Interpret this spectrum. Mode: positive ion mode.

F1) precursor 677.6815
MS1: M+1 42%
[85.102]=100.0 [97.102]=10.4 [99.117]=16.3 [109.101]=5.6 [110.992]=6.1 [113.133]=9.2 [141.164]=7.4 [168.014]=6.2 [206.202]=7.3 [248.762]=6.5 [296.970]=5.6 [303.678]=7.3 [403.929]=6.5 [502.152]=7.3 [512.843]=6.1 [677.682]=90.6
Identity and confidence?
Ranked ion formulas (unconfirmed): C45H89O3+ 0.90. Top candidate: [M+H]+ of C45H88O3. If C45H89O3+: assigned ions: 141.164 C10H21+, 113.133 C8H17+, 109.101 C8H13+, 99.117 C7H15+, 97.102 C7H13+, 85.102 C6H13+. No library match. Retention 1077 s. Energy setting: 25.

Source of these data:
Species: Homo sapiens
Instrument: Thermo Q Exactive Orbitrap
This injection: blank injection
Run details: extract: methanol-chloroform lipid extraction; method: positive ion mode; genotype: control shRNA (shNC); medium: DMEM with 10% fetal bovine serum; strain: RCC4; material: renal cancer cells
Data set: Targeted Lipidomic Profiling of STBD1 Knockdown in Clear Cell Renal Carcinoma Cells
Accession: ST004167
